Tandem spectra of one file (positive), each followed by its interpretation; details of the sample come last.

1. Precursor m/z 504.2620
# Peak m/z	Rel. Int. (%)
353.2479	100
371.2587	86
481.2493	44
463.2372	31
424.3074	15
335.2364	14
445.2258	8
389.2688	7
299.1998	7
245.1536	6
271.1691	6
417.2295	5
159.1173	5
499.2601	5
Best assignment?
Ion formula probably C24H42NO8S+. This scan alone may not settle the call. Retention 6.5 min.

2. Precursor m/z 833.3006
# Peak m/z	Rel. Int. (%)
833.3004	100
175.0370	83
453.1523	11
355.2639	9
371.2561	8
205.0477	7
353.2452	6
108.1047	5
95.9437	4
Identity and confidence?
C42H50NaO16+; most likely C42H50O16 as [M+Na]+. No structure assigned. Estimated probability 0.82. Retention 6.5 min.
Peak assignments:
- m/z 175.0370 C8H8NaO3+
- m/z 205.0477 C9H10NaO4+
- m/z 353.2452 C22H34NaO2+
- m/z 355.2639 C24H35O2+
- m/z 371.2561 C22H36NaO3+
- m/z 453.1523 C23H26NaO8+
- m/z 833.3004 C42H50NaO16+ (precursor)
Candidates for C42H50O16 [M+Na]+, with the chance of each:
- COc1cc(C(O)C(CO)Oc2c(OC)cc(C3OCC4C(c5cc(OC)c(OC(CO)C(O)c6ccc(O)c(OC)c6)c(OC)c5)OCC34)cc2OC)ccc1O, p=0.22
- COc1cc(C(O)C(CO)Oc2ccc(C(O)C(CO)Oc3c(OC)cc(C4OCC5C(c6cc(OC)c(O)c(OC)c6)OCC45)cc3OC)cc2OC)ccc1O, p=0.06
- COc1cc(C(O)C(CO)Oc2c(OC)cc(C(O)C(CO)Oc3c(OC)cc(C4Oc5c(OC)cc(C=CCO)cc5C4CO)cc3OC)cc2OC)ccc1O, p=0.05
- COc1cc(C(O)C(CO)Oc2c(OC)cc(C3OCC4C(c5cc(OC)c(OC(CO)C(O)c6cccc(O)c6OC)c(OC)c5)OCC34)cc2OC)ccc1O, p=0.04
- other, p=0.63

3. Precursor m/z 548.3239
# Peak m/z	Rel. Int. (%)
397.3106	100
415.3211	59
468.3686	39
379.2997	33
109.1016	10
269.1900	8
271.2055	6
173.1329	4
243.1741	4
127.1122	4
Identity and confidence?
The ion is C27H50NO8S+. Retention 6.6 min.

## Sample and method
Source: Mus musculus
Instrument: Q Exactive
Extract: methanol-water (4:1)
Material: feces
Method: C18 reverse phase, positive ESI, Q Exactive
Treatment: iron-enriched diet (0.6% Fe)
Health: healthy
Time: day 96
Data set: Mouse dietary study - iron supplementation and depletion
